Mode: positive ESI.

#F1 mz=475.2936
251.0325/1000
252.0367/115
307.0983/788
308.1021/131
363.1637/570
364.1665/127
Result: Best ion formula, uncertain: C26H35N8O+. This ion alone may not settle the call. Some main peaks are unassigned, so the spectrum may be mixed. RT = 341 s

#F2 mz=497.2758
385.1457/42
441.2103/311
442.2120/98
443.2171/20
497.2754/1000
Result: Best ion formula, uncertain: C26H34N8NaO+. A better scan would help confirm this. RT = 342 s

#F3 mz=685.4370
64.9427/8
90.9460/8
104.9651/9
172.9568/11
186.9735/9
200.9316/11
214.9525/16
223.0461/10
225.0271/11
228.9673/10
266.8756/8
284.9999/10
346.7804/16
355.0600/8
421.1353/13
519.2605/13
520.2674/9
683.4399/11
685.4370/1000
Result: Ion formula C42H63NaO4P+; adduct and structure open. This ion alone may not settle the call. RT = 413 s

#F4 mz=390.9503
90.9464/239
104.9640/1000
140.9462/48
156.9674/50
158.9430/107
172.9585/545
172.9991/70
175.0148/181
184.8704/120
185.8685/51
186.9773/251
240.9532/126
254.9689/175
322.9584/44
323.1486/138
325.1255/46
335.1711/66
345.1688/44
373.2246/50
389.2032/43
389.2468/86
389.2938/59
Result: Likely inorganic or metal-containing ion. RT = 480 s

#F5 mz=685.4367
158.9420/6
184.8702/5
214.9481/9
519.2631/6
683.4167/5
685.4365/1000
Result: Best ion formula, uncertain: C37H67O7P2+. A better scan would help confirm this. RT = 443 s

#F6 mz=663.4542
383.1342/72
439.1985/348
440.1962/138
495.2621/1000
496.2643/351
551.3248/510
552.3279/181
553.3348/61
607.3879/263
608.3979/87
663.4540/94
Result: Ion formula C42H64O4P+; adduct and structure open. A better scan would help confirm this. RT = 507 s

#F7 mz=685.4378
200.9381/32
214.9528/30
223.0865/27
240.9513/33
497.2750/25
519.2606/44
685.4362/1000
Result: Best ion formula, uncertain: C42H63NaO4P+. A better scan would help confirm this. RT = 388 s

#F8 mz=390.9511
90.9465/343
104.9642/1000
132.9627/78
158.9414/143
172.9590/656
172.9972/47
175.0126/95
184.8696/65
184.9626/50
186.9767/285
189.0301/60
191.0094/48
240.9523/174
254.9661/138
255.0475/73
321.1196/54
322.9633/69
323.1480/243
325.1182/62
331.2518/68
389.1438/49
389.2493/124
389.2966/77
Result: Likely inorganic or metal-containing ion. RT = 541 s

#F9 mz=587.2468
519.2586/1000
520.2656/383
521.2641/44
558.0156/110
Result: Candidate ion formulas, none certain: C29H40NaO11+, score 0.19. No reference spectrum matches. RT = 349 s

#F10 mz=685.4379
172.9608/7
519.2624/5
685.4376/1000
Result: Ion formula C42H63NaO4P+; adduct and structure open. This ion alone may not settle the call. RT = 479 s

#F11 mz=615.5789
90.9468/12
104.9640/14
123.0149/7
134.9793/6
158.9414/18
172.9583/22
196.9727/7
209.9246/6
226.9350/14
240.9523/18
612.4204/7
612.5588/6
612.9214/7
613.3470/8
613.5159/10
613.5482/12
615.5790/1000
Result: Likely inorganic or metal-containing ion. RT = 538 s

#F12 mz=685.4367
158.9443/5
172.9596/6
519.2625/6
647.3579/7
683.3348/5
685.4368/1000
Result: Ion formula C42H63NaO4P+; adduct and structure open. This ion alone may not settle the call. RT = 474 s

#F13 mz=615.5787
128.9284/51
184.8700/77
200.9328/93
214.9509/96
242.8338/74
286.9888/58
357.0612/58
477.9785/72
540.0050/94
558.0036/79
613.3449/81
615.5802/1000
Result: Likely inorganic or metal-containing ion. RT = 391 s

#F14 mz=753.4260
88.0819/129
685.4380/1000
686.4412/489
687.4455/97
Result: Candidate ion formulas, none certain: C40H67O9P2+, score 0.15. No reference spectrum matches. RT = 501 s

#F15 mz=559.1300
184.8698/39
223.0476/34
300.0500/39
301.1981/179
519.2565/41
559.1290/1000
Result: Best ion formula, uncertain: C26H25ClN6NaO3S+. A better scan would help confirm this. RT = 373 s

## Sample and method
Organism listed for the study: Skin microbe isolates
Instrument: impact HD
This injection: material: culture extract of skin isolate; setting: human skin isolate; extract: SPE HLB, 100% MeOH elution; medium: TSB
Study: Human Skin Microbiome Isolates
MassIVE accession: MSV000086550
